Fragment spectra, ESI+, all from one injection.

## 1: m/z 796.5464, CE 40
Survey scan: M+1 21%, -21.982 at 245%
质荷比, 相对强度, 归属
86.0970, 100.0, C5H12N+
613.4797, 86.5, 
146.9818, 82.1, C2H5NaO4P+
737.4722, 75.7, C39H71NaO9P+ (C3H9N lost)
184.0736, 70.8, 
796.5357, 68.1, 
81.0705, 20.4, C6H9+
71.0737, 18.5, 
124.9999, 17.0, 
67.0549, 17.0, C5H7+
95.0862, 14.3, C7H11+
300.9523, 14.0, 
614.4797, 10.3, 
69.0705, 8.8, C5H9+
738.4778, 8.8, 
83.0860, 7.9, C6H11+
93.0705, 6.6, C7H9+
104.1073, 6.5, C5H14NO+
79.0548, 6.3, C6H7+
107.0860, 6.0, C8H11+
109.1014, 5.3, C8H13+
121.1015, 4.5, C9H13+
57.0707, 4.2, C4H9+
91.0547, 4.0, C7H7+
105.0702, 3.6, 
56.0503, 3.6, 
337.2746, 3.4, 
71.0860, 3.3, 
198.0892, 3.2, 
119.0858, 3.1, 
123.1170, 2.9, 
613.3658, 2.8, 
149.1313, 2.8, 
97.1015, 2.8, 
709.3078, 2.5, 
161.1339, 2.4, 
ID: Likely the lipid PC 34:2;O (C42H80NO9P, [M+Na]+). Confidence 0.82. Retention 9.6 min.

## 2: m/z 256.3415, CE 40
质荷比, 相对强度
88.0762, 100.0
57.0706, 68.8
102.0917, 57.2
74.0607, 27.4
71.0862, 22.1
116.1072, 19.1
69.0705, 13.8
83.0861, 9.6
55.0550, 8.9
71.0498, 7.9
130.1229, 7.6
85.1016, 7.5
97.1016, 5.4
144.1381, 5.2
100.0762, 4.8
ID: Small ions: 55.0550 C4H7+. No confident formula. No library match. The spectrum may be mixed. Retention 9.6 min.

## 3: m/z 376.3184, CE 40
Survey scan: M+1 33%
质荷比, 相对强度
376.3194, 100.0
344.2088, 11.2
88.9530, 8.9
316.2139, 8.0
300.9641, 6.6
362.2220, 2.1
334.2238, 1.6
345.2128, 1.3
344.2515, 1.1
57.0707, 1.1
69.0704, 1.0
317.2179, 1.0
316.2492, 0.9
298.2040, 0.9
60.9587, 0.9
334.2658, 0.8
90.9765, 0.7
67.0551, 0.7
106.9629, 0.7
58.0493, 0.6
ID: Small ions: 69.0704 C5H9+, 67.0551 C5H7+, 57.0707 C4H9+. No confident formula. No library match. Retention 9.7 min.

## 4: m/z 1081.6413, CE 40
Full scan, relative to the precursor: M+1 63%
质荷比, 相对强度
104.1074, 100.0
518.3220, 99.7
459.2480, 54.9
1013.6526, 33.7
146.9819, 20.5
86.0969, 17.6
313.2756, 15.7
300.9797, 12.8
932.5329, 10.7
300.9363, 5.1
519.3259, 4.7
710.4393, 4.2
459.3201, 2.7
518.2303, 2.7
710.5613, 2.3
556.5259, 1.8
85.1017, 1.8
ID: Small ions: 104.1074 C5H14NO+, 86.0969 C5H12N+. Possible markers: 104.1074 (choline), 86.0969 (leucine or isoleucine immonium). No confident formula. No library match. Retention 9.6 min.

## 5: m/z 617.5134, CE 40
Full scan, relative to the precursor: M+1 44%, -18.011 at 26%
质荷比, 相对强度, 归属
617.5136, 100.0, C39H69O5+ precursor
81.0704, 33.5, C6H9+
95.0860, 29.9, C7H11+
67.0549, 26.6, C5H7+
93.0703, 21.2, C7H9+
79.0548, 15.1, C6H7+
69.0705, 14.3, C5H9+
55.0550, 14.2, C4H7+
109.1014, 14.1, C8H13+
107.0860, 13.0, C8H11+
121.1014, 12.4, C9H13+
119.0855, 11.6, C9H11+
83.0860, 11.5, C6H11+
599.5046, 10.6, C39H67O4+ (H2O lost)
135.1167, 8.6, C10H15+
133.1009, 8.2, C10H13+
105.0701, 7.7, C8H9+
131.0855, 6.8, C10H11+
97.1017, 6.6, C7H13+
91.0545, 6.1, C7H7+
123.1170, 5.7, C9H15+
300.9607, 5.6, 
145.1011, 5.4, C11H13+
57.0707, 5.1, C4H9+
261.2225, 4.8, C18H29O+
525.4655, 4.5, C36H61O2+ (C3H8O3 lost)
159.1170, 4.4, C12H15+
149.1320, 4.1, C11H17+
339.2890, 4.0, C21H39O3+
137.1322, 3.9, C10H17+
147.1164, 3.9, C11H15+
175.1486, 3.8, C13H19+
337.2722, 3.3, 
173.1327, 3.1, C13H17+
161.1328, 3.1, C12H17+
163.1482, 2.9, C12H19+
ID: Ion formula probably C39H69O5+. Confidence 0.70. Retention 9.6 min.

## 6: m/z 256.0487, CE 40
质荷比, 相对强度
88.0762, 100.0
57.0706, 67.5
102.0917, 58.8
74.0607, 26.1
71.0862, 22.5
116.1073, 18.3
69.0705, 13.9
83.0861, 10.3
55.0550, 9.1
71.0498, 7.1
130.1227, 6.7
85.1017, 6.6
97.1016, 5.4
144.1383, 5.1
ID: Small ions: 116.1073 C6H14NO+, 102.0917 C5H12NO+, 88.0762 C4H10NO+, 74.0607 C3H8NO+, 71.0862 C5H11+, 71.0498 C4H7O+, 69.0705 C5H9+, 57.0706 C4H9+, 55.0550 C4H7+. No confident formula. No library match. The spectrum may be mixed. Retention 9.6 min.

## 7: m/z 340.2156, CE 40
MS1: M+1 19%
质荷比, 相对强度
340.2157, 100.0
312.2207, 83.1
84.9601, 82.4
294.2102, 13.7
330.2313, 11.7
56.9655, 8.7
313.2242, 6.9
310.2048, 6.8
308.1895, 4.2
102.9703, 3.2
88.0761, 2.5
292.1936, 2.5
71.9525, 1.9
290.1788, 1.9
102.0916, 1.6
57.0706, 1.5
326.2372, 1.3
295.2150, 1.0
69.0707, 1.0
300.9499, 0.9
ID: Precursor loses CO to 312.2207, CH2O2 to 294.2102. No confident formula. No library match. Retention 9.6 min.

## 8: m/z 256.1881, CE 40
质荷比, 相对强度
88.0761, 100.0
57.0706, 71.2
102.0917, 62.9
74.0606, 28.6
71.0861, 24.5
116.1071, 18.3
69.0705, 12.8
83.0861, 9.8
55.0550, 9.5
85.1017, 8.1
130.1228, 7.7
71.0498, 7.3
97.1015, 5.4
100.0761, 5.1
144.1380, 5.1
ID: Small ions: 102.0917 C5H12NO+, 88.0761 C4H10NO+, 85.1017 C6H13+, 74.0606 C3H8NO+, 71.0861 C5H11+, 57.0706 C4H9+, 55.0550 C4H7+. Ranked ion formulas (unconfirmed): C12H27NNaO3+ 0.10. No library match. The spectrum may be mixed. Retention 9.6 min.

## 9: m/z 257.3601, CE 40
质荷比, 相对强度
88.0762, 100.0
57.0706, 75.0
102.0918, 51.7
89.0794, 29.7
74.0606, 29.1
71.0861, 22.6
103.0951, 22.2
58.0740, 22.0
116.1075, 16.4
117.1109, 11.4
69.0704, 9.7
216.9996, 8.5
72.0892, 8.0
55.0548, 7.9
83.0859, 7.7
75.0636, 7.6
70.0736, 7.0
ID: Small ions: 57.0706 C4H9+, 55.0548 C4H7+. No confident formula. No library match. The spectrum may be mixed. Retention 9.6 min.

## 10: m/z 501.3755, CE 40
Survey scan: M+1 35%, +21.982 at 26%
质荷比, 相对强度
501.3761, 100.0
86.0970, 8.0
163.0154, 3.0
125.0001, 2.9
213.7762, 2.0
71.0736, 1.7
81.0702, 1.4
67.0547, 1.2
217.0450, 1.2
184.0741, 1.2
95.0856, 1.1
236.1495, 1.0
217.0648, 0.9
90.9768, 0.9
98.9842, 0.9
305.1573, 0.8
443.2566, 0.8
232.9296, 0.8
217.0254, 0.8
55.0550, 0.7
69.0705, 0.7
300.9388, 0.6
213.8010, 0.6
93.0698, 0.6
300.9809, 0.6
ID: Small ions: 95.0856 C7H11+, 93.0698 C7H9+, 86.0970 C5H12N+, 81.0702 C6H9+, 69.0705 C5H9+, 67.0547 C5H7+, 55.0550 C4H7+. No confident formula. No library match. Retention 9.7 min.

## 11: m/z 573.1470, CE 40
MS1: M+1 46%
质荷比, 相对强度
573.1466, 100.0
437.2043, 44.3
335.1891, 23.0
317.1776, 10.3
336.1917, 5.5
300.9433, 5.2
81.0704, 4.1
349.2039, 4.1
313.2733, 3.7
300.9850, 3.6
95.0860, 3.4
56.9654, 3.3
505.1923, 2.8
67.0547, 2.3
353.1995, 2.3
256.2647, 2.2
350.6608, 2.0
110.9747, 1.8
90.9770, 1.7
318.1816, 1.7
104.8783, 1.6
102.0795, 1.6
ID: Small ions: 95.0860 C7H11+, 81.0704 C6H9+, 67.0547 C5H7+. No confident formula. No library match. Retention 9.7 min.

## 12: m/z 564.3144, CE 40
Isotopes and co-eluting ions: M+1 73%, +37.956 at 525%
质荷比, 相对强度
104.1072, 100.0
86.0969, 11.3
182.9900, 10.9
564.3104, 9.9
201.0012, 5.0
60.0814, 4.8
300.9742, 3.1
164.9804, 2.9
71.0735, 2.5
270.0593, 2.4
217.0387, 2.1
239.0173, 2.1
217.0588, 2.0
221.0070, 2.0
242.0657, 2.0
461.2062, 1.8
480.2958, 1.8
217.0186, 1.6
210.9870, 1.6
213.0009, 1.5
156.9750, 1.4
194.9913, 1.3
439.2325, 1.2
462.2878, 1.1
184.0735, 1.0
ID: Small ions: 104.1072 C5H14NO+, 86.0969 C5H12N+. Possible markers: 104.1072 (choline). No confident formula. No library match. Retention 9.6 min.

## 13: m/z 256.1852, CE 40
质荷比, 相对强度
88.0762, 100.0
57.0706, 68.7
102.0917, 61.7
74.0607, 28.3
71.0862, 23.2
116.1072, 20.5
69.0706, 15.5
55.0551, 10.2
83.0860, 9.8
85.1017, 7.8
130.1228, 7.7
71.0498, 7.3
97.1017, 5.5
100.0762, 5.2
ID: Small ions: 97.1017 C7H13+, 85.1017 C6H13+, 83.0860 C6H11+, 71.0862 C5H11+, 69.0706 C5H9+, 57.0706 C4H9+, 55.0551 C4H7+. No confident formula. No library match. The spectrum may be mixed. Retention 9.7 min.

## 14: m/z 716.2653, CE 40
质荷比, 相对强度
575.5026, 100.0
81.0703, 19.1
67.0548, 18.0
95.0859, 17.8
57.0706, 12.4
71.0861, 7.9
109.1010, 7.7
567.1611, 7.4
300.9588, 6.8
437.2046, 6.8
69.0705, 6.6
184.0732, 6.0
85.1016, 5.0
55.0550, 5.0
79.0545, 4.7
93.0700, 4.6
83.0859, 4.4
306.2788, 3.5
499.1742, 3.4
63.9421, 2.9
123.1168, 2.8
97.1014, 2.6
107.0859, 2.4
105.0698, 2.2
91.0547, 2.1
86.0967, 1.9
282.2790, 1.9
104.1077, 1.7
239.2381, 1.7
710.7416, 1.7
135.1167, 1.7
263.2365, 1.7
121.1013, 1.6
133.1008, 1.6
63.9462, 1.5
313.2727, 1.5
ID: Small ions: 109.1010 C8H13+, 95.0859 C7H11+, 85.1016 C6H13+, 81.0703 C6H9+, 71.0861 C5H11+, 69.0705 C5H9+, 67.0548 C5H7+, 57.0706 C4H9+. No confident formula. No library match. The spectrum may be mixed. Retention 9.6 min.

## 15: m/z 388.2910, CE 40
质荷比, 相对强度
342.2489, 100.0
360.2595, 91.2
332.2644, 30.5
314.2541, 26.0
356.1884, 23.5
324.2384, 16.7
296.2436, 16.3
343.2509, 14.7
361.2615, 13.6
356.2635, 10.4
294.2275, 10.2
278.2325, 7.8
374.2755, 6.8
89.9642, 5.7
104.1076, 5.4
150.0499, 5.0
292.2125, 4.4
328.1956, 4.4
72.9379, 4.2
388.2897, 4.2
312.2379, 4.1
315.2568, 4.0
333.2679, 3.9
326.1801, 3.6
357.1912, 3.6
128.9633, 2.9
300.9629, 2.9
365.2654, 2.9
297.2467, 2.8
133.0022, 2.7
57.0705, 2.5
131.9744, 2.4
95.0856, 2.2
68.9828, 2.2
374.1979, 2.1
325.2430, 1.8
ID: Precursor loses C2H4 to 360.2595, C2H6O to 342.2489. Small ions: 104.1076 C5H14NO+. No confident formula. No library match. Retention 9.6 min.

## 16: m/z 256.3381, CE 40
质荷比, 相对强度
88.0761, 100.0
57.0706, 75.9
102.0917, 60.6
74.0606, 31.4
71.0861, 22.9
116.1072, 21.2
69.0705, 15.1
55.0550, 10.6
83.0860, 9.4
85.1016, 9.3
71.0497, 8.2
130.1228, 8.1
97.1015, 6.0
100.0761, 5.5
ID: Small ions: 55.0550 C4H7+. No confident formula. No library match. The spectrum may be mixed. Retention 9.7 min.

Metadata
Species: Triticum aestivum
MS platform: Thermo Q Exactive HF-X Orbitrap
Extract: 80% methanol
Strain: Zhengmai 7698
Material: grain
Method: positive polarity, C18
This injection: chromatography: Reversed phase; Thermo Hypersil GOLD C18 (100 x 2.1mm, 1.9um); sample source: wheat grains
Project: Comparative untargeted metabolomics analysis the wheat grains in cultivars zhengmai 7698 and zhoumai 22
